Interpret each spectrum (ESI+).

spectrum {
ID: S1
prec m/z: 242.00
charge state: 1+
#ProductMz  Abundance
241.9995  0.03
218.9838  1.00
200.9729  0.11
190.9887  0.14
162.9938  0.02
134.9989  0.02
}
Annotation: Reads as inorganic or metal-containing ion. Elutes at 34 s.

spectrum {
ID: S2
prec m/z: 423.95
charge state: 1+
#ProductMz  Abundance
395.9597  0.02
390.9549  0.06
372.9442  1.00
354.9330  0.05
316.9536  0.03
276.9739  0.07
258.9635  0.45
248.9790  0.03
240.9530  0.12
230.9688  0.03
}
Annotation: Reads as inorganic or metal-containing ion. Elutes at 34 s.

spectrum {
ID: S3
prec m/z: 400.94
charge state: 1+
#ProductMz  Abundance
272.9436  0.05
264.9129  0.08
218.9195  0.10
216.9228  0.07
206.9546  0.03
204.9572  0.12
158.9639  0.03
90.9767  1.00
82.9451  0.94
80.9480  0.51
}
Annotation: Reads as inorganic or metal-containing ion. Elutes at 35 s.

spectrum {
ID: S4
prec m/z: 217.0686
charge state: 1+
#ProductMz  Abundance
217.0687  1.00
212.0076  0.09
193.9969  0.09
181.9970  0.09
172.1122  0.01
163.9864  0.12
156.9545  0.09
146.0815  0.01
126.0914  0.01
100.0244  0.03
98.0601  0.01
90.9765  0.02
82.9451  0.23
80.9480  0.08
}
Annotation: Fragments with one fitting formula: 98.0601 C5H8NO+. Elutes at 39 s.

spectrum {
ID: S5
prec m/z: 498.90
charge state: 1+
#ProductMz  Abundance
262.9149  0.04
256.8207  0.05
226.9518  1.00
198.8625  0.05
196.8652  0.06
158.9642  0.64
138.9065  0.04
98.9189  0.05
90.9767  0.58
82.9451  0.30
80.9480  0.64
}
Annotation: Reads as inorganic or metal-containing ion. Elutes at 36 s.

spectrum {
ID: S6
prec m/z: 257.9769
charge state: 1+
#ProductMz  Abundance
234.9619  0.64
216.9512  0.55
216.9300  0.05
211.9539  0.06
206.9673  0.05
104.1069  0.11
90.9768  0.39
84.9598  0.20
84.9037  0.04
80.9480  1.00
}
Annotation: Reads as inorganic or metal-containing ion. Elutes at 35 s.

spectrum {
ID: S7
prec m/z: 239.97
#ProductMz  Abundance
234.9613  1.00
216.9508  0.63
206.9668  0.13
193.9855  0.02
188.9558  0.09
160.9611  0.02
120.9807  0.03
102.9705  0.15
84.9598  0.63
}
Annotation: Reads as inorganic or metal-containing ion. Elutes at 35 s.

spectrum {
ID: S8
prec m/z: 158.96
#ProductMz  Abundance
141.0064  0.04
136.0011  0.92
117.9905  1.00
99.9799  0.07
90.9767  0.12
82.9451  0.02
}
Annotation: Reads as inorganic or metal-containing ion. This scan alone may not settle the call. Elutes at 36 s.

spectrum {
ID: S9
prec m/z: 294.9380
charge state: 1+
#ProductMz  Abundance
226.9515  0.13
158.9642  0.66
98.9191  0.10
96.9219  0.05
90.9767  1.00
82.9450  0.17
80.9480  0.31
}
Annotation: Reads as inorganic or metal-containing ion. Elutes at 36 s.

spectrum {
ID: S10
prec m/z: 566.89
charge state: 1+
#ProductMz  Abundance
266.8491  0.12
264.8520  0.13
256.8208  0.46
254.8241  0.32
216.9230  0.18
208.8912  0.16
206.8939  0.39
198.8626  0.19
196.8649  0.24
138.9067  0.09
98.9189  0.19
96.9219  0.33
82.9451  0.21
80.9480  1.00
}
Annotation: Reads as inorganic or metal-containing ion. Elutes at 36 s.

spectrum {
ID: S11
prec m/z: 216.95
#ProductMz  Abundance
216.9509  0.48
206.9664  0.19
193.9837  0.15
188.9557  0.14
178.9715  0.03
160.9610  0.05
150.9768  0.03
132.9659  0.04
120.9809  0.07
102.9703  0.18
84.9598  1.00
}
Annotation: Reads as inorganic or metal-containing ion. Elutes at 33 s.

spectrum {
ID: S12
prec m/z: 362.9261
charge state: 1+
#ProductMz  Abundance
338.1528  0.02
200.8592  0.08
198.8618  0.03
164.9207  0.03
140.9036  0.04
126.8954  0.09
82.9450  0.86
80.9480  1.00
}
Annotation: Reads as inorganic or metal-containing ion. Elutes at 37 s.

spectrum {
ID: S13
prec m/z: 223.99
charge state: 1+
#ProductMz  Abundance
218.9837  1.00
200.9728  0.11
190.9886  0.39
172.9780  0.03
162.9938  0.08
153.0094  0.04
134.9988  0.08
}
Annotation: Reads as metal adduct ion. Elutes at 33 s.

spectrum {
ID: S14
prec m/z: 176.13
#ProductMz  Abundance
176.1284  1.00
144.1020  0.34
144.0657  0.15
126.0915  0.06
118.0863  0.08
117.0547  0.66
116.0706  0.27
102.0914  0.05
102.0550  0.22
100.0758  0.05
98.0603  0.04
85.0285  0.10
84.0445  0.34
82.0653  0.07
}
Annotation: Fragments with one fitting formula: 144.1020 C7H14NO2+, 118.0863 C5H12NO2+, 117.0547 C5H9O3+, 116.0706 C5H10NO2+, 102.0914 C5H12NO+, 102.0550 C4H8NO2+, 100.0758 C5H10NO+. Elutes at 39 s.

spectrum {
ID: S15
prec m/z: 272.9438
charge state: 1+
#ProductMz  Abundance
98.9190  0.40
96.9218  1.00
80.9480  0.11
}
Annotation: Reads as inorganic or metal-containing ion. Elutes at 36 s.

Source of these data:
Source given for the study: environmental samples
Acquired on: Q Exactive
Study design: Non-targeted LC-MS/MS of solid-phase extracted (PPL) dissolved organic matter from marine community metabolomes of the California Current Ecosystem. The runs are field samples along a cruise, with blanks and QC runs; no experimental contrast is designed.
Sample: latitude and longitude as deposited: 34.85 N, 121.60 W; material: seawater dissolved organic matter; extract: PPL solid-phase extraction, methanol elution; method: C18 reverse phase, positive ESI, Q Exactive
Study: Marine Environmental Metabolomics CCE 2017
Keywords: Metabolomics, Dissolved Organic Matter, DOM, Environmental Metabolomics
